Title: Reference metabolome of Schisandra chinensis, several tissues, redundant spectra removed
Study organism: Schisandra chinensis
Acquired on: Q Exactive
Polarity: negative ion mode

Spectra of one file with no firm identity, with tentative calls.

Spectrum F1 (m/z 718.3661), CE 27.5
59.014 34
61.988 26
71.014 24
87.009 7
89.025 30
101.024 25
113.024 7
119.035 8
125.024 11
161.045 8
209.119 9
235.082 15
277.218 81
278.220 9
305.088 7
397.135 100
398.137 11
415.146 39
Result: Formula candidates: C34H56NO15-, score 0.90. Assuming C34H56NO15-: fragment formulas: 415.146 C15H27O13-, 397.135 C15H25O12-, 305.088 C12H17O9-, 277.218 C18H29O2-, 235.082 C9H15O7-, 209.119 C12H17O3-, 161.045 C6H9O5-, 125.024 C6H5O3-, 119.035 C4H7O4-, 113.024 C5H5O3-, 101.024 C4H5O3-, 89.025 C3H5O3-, 87.009 C3H3O3-, 71.014 C3H3O2-, 59.014 C2H3O2-. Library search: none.

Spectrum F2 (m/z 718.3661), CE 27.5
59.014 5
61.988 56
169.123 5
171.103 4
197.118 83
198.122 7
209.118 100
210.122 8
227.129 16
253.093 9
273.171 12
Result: Formula candidates: C34H56NO15-, score 0.90. Assuming C34H56NO15-: peaks explained: 273.171 C14H25O5-, 253.093 C9H17O8-, 227.129 C12H19O4-, 209.118 C12H17O3-, 197.118 C11H17O3-, 171.103 C9H15O3-, 169.123 C10H17O2-, 59.014 C2H3O2-. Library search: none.

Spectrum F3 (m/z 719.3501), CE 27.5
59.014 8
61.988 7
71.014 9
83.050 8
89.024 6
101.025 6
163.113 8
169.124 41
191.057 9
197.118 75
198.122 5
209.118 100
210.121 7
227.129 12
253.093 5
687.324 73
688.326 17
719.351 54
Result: Tentative composition C34H55O16-. Confidence 0.59.
Peak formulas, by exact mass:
  59.014 C2H3O2-
  71.014 C3H3O2-
  83.050 C5H7O-
  89.024 C3H5O3-
  101.025 C4H5O3-
  163.113 C11H15O-
  169.124 C10H17O2-
  191.057 C7H11O6-
  197.118 C11H17O3-
  209.118 C12H17O3-
  227.129 C12H19O4-
  253.093 C9H17O8-
  687.324 C33H51O15- (CH4O lost)
  719.351 precursor

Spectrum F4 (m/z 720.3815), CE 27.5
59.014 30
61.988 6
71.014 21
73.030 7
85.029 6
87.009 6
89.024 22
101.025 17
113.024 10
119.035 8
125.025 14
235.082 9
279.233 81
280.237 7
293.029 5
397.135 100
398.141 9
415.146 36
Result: Low-mass fragments fit 125.025 C6H5O3-, 113.024 C5H5O3-, 101.025 C4H5O3-, 89.024 C3H5O3-, 87.009 C3H3O3-, 85.029 C4H5O2-, 73.030 C3H5O2-, 71.014 C3H3O2-, 59.014 C2H3O2-. Possible markers: 89.024 (lactate). No formula scored well. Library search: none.

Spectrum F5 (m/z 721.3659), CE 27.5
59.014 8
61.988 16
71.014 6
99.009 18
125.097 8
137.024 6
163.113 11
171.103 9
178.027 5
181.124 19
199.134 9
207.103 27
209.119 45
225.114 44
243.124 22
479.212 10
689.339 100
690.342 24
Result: Tentative composition C34H57O16-. Confidence 0.81.
Peak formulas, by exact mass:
  59.014 C2H3O2-
  71.014 C3H3O2-
  99.009 C4H3O3-
  125.097 C8H13O-
  137.024 C7H5O3-
  163.113 C11H15O-
  171.103 C9H15O3-
  181.124 C11H17O2-
  199.134 C11H19O3-
  207.103 C12H15O3-
  209.119 C12H17O3-
  225.114 C12H17O4-
  243.124 C12H19O5-
  689.339 C33H53O15- (CH4O lost)

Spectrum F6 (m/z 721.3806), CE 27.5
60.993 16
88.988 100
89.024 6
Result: Tentative composition C38H57O13-. Confidence 0.53.
Peak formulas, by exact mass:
  60.993 CHO3-
  88.988 C2HO4-
  89.024 C3H5O3-

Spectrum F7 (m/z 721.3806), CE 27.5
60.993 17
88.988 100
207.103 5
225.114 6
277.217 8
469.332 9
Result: Tentative composition C38H57O13-. Confidence 0.53.
Peak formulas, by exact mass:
  60.993 CHO3-
  88.988 C2HO4-
  207.103 C12H15O3-
  225.114 C12H17O4-
  277.217 C18H29O2-
  469.332 C30H45O4-

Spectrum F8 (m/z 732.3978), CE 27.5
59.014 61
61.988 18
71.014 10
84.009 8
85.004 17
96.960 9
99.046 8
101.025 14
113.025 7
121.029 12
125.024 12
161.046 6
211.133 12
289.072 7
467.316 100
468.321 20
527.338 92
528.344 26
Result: Low-mass fragments fit 161.046 C6H9O5-, 125.024 C6H5O3-, 113.025 C5H5O3-, 101.025 C4H5O3-, 99.046 C5H7O2-, 84.009 C3H2NO2-, 71.014 C3H3O2-, 59.014 C2H3O2-. No formula scored well. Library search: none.

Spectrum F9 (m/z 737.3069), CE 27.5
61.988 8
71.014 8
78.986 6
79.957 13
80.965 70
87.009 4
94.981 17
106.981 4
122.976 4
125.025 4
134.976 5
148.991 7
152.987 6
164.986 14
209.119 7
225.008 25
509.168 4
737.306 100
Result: Tentative composition C33H53O16S-. Confidence 0.77.
Peak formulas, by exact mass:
  71.014 C3H3O2-
  78.986 CH3O2S-
  80.965 HO3S-
  87.009 C3H3O3-
  94.981 CH3O3S-
  106.981 C2H3O3S-
  122.976 C2H3O4S-
  125.025 C6H5O3-
  134.976 C3H3O4S-
  148.991 C4H5O4S-
  152.987 C3H5O5S-
  164.986 C4H5O5S-
  209.119 C12H17O3-
  225.008 C6H9O7S-
  737.306 precursor

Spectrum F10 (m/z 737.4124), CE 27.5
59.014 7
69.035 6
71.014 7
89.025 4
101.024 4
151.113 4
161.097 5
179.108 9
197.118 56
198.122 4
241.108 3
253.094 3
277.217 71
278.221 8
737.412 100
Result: C39H61O13-; most likely C39H62O13 as [M-H]-. No structure assigned. Confidence 0.77.
Peak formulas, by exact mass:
  59.014 C2H3O2-
  69.035 C4H5O-
  71.014 C3H3O2-
  89.025 C3H5O3-
  101.024 C4H5O3-
  151.113 C10H15O-
  161.097 C11H13O-
  179.108 C11H15O2-
  197.118 C11H17O3-
  241.108 C12H17O5-
  253.094 C9H17O8-
  277.217 C18H29O2-
  737.412 precursor

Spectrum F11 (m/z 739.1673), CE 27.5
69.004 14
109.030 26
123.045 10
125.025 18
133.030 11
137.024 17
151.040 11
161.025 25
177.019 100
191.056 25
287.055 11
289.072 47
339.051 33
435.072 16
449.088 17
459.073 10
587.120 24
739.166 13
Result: Likely cinchonain IIa, O=C1CC(c2ccc(O)c(O)c2)c2c(cc(O)c3c2OC(c2ccc(O)c(O)c2)C(O)C3c2c(O)cc(O)c3c2OC(c2ccc(O)c(O)c2)C(O)C3)O1 (C39H32O15, [M-H]-). Confidence 0.72.
Peak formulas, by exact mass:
  109.030 C6H5O2-
  123.045 C7H7O2-
  125.025 C6H5O3-
  133.030 C8H5O2-
  137.024 C7H5O3-
  151.040 C8H7O3-
  161.025 C9H5O3-
  177.019 C9H5O4-
  191.056 C7H11O6-
  289.072 C15H13O6-
  339.051 C18H11O7-
  435.072 C23H15O9-
  449.088 C24H17O9-
  459.073 C25H15O9-
  587.120 C31H23O12-
  739.166 precursor
Structure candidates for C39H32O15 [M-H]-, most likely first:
  0.72 cinchonain IIa, O=C1CC(c2ccc(O)c(O)c2)c2c(cc(O)c3c2OC(c2ccc(O)c(O)c2)C(O)C3c2c(O)cc(O)c3c2OC(c2ccc(O)c(O)c2)C(O)C3)O1
  0.28 other

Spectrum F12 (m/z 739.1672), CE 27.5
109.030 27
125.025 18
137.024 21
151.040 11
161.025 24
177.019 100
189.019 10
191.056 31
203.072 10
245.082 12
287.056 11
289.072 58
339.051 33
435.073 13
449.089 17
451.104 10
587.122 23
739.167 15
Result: Likely cinchonain IIa, O=C1CC(c2ccc(O)c(O)c2)c2c(cc(O)c3c2OC(c2ccc(O)c(O)c2)C(O)C3c2c(O)cc(O)c3c2OC(c2ccc(O)c(O)c2)C(O)C3)O1 (C39H32O15, [M-H]-). Confidence 0.72.
Peak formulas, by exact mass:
  109.030 C6H5O2-
  125.025 C6H5O3-
  137.024 C7H5O3-
  151.040 C8H7O3-
  161.025 C9H5O3-
  177.019 C9H5O4-
  191.056 C7H11O6-
  203.072 C12H11O3-
  245.082 C14H13O4-
  287.056 C15H11O6-
  289.072 C15H13O6-
  339.051 C18H11O7-
  435.073 C23H15O9-
  449.089 C24H17O9-
  451.104 C24H19O9-
  587.122 C31H23O12-
  739.167 precursor
Structure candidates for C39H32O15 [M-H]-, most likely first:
  0.72 cinchonain IIa, O=C1CC(c2ccc(O)c(O)c2)c2c(cc(O)c3c2OC(c2ccc(O)c(O)c2)C(O)C3c2c(O)cc(O)c3c2OC(c2ccc(O)c(O)c2)C(O)C3)O1
  0.28 other

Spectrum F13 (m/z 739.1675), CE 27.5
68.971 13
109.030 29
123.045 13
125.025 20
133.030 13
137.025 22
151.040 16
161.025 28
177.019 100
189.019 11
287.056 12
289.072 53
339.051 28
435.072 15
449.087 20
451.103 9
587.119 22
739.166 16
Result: Likely cinchonain IIa, O=C1CC(c2ccc(O)c(O)c2)c2c(cc(O)c3c2OC(c2ccc(O)c(O)c2)C(O)C3c2c(O)cc(O)c3c2OC(c2ccc(O)c(O)c2)C(O)C3)O1 (C39H32O15, [M-H]-). Confidence 0.72.
Peak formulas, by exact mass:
  109.030 C6H5O2-
  123.045 C7H7O2-
  125.025 C6H5O3-
  133.030 C8H5O2-
  137.025 C7H5O3-
  151.040 C8H7O3-
  161.025 C9H5O3-
  177.019 C9H5O4-
  287.056 C15H11O6-
  289.072 C15H13O6-
  339.051 C18H11O7-
  435.072 C23H15O9-
  587.119 C31H23O12-
  739.166 precursor
Structure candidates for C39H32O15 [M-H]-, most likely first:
  0.72 cinchonain IIa, O=C1CC(c2ccc(O)c(O)c2)c2c(cc(O)c3c2OC(c2ccc(O)c(O)c2)C(O)C3c2c(O)cc(O)c3c2OC(c2ccc(O)c(O)c2)C(O)C3)O1
  0.28 other

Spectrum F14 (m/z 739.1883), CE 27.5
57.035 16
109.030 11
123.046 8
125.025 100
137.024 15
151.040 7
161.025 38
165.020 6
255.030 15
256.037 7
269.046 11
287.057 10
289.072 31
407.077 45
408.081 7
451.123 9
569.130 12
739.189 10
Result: [M-H]- of C36H36O17; a weak lead is OCC1OC(OC2C(c3ccc(O)c(O)c3)Oc3cc(O)cc(O)c3C2c2c(O)cc(O)c3c2OC(c2ccc(O)c(O)c2)C(O)C3)C(O)C(O)C1O or something close to it. Likely class: Flavonoids. Confidence 0.50.
Peak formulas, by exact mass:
  57.035 C3H5O-
  109.030 C6H5O2-
  123.046 C7H7O2-
  125.025 C6H5O3-
  137.024 C7H5O3-
  151.040 C8H7O3-
  161.025 C9H5O3-
  165.020 C8H5O4-
  269.046 C15H9O5-
  287.057 C15H11O6-
  289.072 C15H13O6-
  407.077 C22H15O8-
  569.130 C28H25O13-
  739.189 precursor

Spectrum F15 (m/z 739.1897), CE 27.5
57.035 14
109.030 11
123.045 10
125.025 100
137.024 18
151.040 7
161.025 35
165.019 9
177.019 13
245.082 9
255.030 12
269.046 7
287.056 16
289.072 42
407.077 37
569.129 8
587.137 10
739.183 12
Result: [M-H]- of C36H36O17; a weak lead is OCC1OC(OC2C(c3ccc(O)c(O)c3)Oc3cc(O)cc(O)c3C2c2c(O)cc(O)c3c2OC(c2ccc(O)c(O)c2)C(O)C3)C(O)C(O)C1O or something close to it. Confidence 0.50.
Peak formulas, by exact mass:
  57.035 C3H5O-
  109.030 C6H5O2-
  123.045 C7H7O2-
  125.025 C6H5O3-
  137.024 C7H5O3-
  151.040 C8H7O3-
  161.025 C9H5O3-
  165.019 C8H5O4-
  177.019 C9H5O4-
  245.082 C14H13O4-
  269.046 C15H9O5-
  287.056 C15H11O6-
  289.072 C15H13O6-
  407.077 C22H15O8-
  587.137 C35H23O9-
  739.183 precursor

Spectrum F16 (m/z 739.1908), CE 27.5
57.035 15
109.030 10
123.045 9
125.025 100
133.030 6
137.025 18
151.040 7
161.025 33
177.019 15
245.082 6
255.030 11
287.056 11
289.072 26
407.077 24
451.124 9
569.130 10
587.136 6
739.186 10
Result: [M-H]- of C36H36O17; a weak lead is OCC1OC(OC2C(c3ccc(O)c(O)c3)Oc3cc(O)cc(O)c3C2c2c(O)cc(O)c3c2OC(c2ccc(O)c(O)c2)C(O)C3)C(O)C(O)C1O or something close to it. Likely class: Flavonoids. Confidence 0.50.
Peak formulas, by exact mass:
  57.035 C3H5O-
  109.030 C6H5O2-
  123.045 C7H7O2-
  125.025 C6H5O3-
  133.030 C8H5O2-
  137.025 C7H5O3-
  151.040 C8H7O3-
  161.025 C9H5O3-
  177.019 C9H5O4-
  245.082 C14H13O4-
  287.056 C15H11O6-
  289.072 C15H13O6-
  407.077 C22H15O8-
  569.130 C28H25O13-
  587.136 C35H23O9-
  739.186 precursor

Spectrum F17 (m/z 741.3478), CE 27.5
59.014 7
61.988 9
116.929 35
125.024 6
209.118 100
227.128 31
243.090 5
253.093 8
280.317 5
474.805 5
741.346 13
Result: Low-mass fragments fit 125.024 C6H5O3-, 59.014 C2H3O2-. No formula scored well. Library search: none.

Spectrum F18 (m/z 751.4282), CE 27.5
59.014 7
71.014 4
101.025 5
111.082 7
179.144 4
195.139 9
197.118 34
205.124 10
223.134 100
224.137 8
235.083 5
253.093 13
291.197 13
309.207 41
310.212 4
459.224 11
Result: Formula candidates: C40H63O13-, score 0.86; C41H59N4O9-, score 0.12. Assuming C40H63O13-: fragments: 459.224 C22H35O10-, 309.207 C18H29O4-, 291.197 C18H27O3-, 253.093 C9H17O8-, 235.083 C9H15O7-, 223.134 C13H19O3-, 205.124 C13H17O2-, 197.118 C11H17O3-, 195.139 C12H19O2-, 179.144 C12H19O-, 111.082 C7H11O-, 101.025 C4H5O3-, 71.014 C3H3O2-, 59.014 C2H3O2-. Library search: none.

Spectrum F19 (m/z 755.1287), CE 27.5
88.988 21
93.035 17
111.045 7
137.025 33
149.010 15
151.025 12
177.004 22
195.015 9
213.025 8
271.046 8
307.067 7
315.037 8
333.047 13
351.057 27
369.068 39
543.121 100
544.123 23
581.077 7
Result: Low-mass fragments fit 111.045 C6H7O2-, 93.035 C6H5O-. Possible markers: 93.035 (phenolate). No formula scored well. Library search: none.

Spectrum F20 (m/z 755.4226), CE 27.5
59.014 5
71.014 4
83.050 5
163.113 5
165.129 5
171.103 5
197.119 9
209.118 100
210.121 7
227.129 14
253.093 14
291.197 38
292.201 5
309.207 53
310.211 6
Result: Low-mass fragments fit 165.129 C11H17O-, 59.014 C2H3O2-. No formula scored well. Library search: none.

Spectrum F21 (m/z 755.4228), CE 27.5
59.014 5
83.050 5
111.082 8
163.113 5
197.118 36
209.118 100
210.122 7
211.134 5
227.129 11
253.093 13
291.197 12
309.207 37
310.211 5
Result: Formula candidates: C39H63O14-, score 0.88. Assuming C39H63O14-: assigned ions: 309.207 C18H29O4-, 291.197 C18H27O3-, 253.093 C9H17O8-, 227.129 C12H19O4-, 211.134 C12H19O3-, 209.118 C12H17O3-, 197.118 C11H17O3-, 163.113 C11H15O-, 111.082 C7H11O-, 83.050 C5H7O-, 59.014 C2H3O2-. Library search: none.

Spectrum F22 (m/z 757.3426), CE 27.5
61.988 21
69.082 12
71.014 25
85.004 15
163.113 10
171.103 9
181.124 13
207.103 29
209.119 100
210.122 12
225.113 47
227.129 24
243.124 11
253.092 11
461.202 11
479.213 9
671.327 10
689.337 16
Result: Tentative composition C34H58ClO16-. Confidence 0.56.
Peak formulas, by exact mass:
  71.014 C3H3O2-
  163.113 C11H15O-
  171.103 C9H15O3-
  181.124 C11H17O2-
  207.103 C12H15O3-
  209.119 C12H17O3-
  225.113 C12H17O4-
  227.129 C12H19O4-
  243.124 C12H19O5-
  461.202 C21H33O11-
  479.213 C21H35O12-

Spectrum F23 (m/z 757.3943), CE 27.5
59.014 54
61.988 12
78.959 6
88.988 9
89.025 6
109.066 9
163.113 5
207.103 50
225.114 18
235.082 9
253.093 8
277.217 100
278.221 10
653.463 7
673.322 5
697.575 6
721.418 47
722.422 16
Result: Neutral losses: HCl to 721.418. Low-mass fragments fit 109.066 C7H9O-, 89.025 C3H5O3-, 59.014 C2H3O2-. No formula scored well. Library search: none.

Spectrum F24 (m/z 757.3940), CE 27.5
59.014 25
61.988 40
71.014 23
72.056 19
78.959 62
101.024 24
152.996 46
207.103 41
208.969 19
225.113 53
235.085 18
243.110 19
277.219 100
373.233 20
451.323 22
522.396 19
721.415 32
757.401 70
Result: Low-mass fragments fit 101.024 C4H5O3-, 71.014 C3H3O2-, 59.014 C2H3O2-. No formula scored well. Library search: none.

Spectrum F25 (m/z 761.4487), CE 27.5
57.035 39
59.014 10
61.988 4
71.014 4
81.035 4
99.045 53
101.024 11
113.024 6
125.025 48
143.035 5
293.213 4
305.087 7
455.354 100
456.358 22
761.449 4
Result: C42H65O12-; most likely C42H66O12 as [M-H]-. No structure assigned. Confidence 0.80.
Peak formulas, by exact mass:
  57.035 C3H5O-
  59.014 C2H3O2-
  71.014 C3H3O2-
  81.035 C5H5O-
  99.045 C5H7O2-
  101.024 C4H5O3-
  113.024 C5H5O3-
  125.025 C6H5O3-
  143.035 C6H7O4-
  293.213 C18H29O3-
  305.087 C12H17O9-
  455.354 C30H47O3-
  761.449 precursor
Structure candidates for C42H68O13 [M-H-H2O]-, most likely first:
  0.15 CC1(C)CCC2(C(=O)OC3OC(COC4OC(CO)C(O)C(O)C4O)C(O)C(O)C3O)CCC3(C)C(=CCC4C5(C)CCC(O)C(C)(C)C5CCC43C)C2C1
  0.85 other
